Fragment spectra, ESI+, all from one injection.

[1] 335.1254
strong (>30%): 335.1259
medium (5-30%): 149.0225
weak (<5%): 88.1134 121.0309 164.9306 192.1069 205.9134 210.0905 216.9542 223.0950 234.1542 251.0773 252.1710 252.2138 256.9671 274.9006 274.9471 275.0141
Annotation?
Best ion formula, uncertain: C19H20NaO4+. A better scan would help confirm this. Eluted at 2.5 min.

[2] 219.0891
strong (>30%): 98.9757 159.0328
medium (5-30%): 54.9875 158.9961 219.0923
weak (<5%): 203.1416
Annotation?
Reads as metal adduct ion. Eluted at 2.5 min.

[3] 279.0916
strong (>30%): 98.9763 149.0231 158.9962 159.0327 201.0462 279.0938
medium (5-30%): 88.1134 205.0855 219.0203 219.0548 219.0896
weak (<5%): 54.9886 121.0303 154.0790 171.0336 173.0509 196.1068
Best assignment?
Reads as metal adduct ion. Eluted at 2.2 min.

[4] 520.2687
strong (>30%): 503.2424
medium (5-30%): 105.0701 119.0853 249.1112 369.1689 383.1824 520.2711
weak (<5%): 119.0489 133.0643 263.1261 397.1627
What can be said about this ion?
Assigned ions: 503.2424 C31H35O6+, 369.1689 C22H25O5+, 249.1112 C14H17O4+, 119.0853 C9H11+, 105.0701 C8H9+. Best ion formula, uncertain: C31H38NO6+. Eluted at 1.6 min.

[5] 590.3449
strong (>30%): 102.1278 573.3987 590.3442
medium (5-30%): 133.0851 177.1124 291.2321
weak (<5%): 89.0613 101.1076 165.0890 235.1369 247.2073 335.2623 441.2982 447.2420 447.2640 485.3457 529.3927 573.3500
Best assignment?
Small ions: 102.1278 C6H16N+, 101.1076 C5H13N2+. Eluted at 1.5 min.

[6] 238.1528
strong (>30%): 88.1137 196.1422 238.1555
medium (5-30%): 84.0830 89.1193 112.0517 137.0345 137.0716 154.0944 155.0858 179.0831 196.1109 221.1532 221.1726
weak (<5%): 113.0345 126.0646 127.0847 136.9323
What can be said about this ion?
Precursor loses C2H2O to 196.1422. Eluted at 2.2 min.

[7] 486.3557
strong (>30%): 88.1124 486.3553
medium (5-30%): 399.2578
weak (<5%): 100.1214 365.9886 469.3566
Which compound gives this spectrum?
Candidate ion formulas, none certain: C30H48NO4+ (61% of fragment height). Small ions: 88.1124 C5H14N+. Eluted at 2.3 min.

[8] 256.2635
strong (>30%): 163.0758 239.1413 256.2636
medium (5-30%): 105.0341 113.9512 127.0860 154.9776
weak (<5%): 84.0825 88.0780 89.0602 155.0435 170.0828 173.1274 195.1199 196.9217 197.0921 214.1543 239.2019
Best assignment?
Best ion formula, uncertain: C16H34NO+. Eluted at 2.5 min.

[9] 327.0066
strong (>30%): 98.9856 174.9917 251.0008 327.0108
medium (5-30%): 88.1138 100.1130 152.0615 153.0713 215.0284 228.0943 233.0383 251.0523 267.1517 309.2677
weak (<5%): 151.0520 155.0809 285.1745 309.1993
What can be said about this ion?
Ion C9H19Cl3O4P+, likely [M+H]+ of C9H18Cl3O4P; structure open. Eluted at 2.3 min.

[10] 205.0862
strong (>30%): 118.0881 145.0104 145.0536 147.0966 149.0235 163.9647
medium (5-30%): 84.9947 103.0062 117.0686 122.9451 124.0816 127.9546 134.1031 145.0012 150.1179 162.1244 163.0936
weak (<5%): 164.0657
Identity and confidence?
Best ion formula, uncertain: C12H13O3+. The call may need more than this one scan. Eluted at 2.5 min.

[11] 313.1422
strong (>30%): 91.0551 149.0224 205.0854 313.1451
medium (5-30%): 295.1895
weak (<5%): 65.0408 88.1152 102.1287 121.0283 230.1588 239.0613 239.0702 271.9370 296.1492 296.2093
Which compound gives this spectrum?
Fragments: 149.0224 C8H5O3+, 91.0551 C7H7+. [M+H]+ of C19H20O4; probably Benzyl butyl phthalate, CCCCOC(=O)c1ccccc1C(=O)OCc1ccccc1 or a near isomer. Likely class: Benzene and substituted derivatives. Eluted at 2.2 min.
Chance of each structure for C19H20O4 [M+H]+: Benzyl butyl phthalate, CCCCOC(=O)c1ccccc1C(=O)OCc1ccccc1: 0.45; other: 0.55

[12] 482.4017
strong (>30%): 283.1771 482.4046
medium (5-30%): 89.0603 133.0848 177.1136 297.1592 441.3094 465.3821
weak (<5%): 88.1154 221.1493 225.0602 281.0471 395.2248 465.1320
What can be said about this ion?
Best ion formula, uncertain: C25H56NO7+. A better scan would help confirm this. Eluted at 2.3 min.
Chance of each structure for C25H52O7 [M+NH4]+: CCCCCCCCCCCCCOCCOCCOCCOCCOCCOCCO: 0.15; CCCCCCCCCCCC(C)OCCOCCOCCOCCOCCOCCO (in silico): 0.03; other: 0.82

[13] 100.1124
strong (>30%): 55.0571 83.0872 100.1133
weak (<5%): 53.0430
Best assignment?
The ion is C6H14N+. Eluted at 2.3 min.

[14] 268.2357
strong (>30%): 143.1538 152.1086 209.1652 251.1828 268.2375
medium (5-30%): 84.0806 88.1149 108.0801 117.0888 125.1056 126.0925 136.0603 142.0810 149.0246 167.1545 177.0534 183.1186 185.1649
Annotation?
Small ions: 143.1538 C8H19N2+. Eluted at 2.2 min.

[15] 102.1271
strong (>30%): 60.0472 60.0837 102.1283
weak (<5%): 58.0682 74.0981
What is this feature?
Best ion formula, uncertain: C6H16N+. Eluted at 2.1 min.

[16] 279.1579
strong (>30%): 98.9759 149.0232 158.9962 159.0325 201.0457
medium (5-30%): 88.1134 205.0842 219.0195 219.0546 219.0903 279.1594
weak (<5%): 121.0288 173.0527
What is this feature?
Probably not a sample metabolite as such: calcium adduct ion, CaC10H27N2O4+. Eluted at 2.4 min.

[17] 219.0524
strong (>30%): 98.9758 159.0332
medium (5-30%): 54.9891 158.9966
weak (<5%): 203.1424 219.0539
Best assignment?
Reads as metal adduct ion. Eluted at 2.3 min.

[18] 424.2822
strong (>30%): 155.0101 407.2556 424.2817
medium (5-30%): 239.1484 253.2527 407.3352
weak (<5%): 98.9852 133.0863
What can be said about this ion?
Candidate ion formulas, none certain: C20H43NO6P+ (77% of fragment height); C25H39NNaO3+ (80% of fragment height). Under C20H43NO6P+: assigned ions: 407.2556 C20H40O6P+, 253.2527 C17H33O+, 155.0101 C3H8O5P+. Precursor loses NH3 to 407.2556. Eluted at 1.8 min.

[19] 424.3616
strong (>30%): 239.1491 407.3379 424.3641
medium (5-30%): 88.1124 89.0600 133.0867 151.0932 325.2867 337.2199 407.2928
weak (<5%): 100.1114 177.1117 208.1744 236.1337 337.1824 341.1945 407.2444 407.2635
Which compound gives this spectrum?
[M+NH4]+ of C22H46O6; a weak lead is Laureth-5, CCCCCCCCCCCCOCCOCCOCCOCCOCCO or something close to it. A better scan would help confirm this. Eluted at 2.3 min.
Chance of each structure for C22H46O6 [M+NH4]+: Laureth-5, CCCCCCCCCCCCOCCOCCOCCOCCOCCO: 0.54; other: 0.46

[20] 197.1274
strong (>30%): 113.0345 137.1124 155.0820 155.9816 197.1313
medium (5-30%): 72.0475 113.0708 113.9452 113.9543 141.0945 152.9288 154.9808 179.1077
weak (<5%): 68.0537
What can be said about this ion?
Best ion formula, uncertain: C10H17N2O2+. A better scan would help confirm this. Eluted at 2.3 min.

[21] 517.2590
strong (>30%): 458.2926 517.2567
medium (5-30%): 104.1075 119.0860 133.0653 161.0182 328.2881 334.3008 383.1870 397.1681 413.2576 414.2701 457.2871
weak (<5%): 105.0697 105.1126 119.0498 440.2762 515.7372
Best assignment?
Small ions: 119.0860 C9H11+, 104.1075 C5H14NO+. Eluted at 1.9 min.

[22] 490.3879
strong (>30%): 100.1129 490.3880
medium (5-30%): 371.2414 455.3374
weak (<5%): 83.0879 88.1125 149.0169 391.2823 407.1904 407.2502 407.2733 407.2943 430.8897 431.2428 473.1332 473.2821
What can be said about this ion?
Ion C30H52NO4+, likely [M+H]+ of C30H51NO4; structure open. A better scan would help confirm this. Eluted at 2.5 min.

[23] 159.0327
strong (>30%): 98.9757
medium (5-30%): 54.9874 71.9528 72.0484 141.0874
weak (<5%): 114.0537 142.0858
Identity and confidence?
Reads as inorganic or metal-containing ion. Eluted at 2.3 min.

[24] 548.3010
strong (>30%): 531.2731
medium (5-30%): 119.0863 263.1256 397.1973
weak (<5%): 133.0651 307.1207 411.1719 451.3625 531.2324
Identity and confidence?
Assigned ions: 531.2731 C33H39O6+, 133.0651 C9H9O+, 119.0863 C9H11+. Ion C33H42NO6+, likely [M+NH4]+ of C33H38O6; structure open. Eluted at 2.2 min.

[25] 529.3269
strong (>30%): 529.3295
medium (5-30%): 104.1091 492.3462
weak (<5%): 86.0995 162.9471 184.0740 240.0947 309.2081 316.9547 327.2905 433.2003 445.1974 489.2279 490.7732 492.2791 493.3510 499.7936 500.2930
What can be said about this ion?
Best ion formula, uncertain: C26H51NaO7P+. This ion alone may not settle the call. Eluted at 1.9 min.

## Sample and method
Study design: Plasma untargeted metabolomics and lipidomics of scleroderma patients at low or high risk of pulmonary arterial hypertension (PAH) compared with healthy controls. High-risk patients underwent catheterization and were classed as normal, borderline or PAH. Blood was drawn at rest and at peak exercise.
This injection: run type: standard; material: lipid standards; method: reversed-phase LC-MS, positive mode, QTOF
Title: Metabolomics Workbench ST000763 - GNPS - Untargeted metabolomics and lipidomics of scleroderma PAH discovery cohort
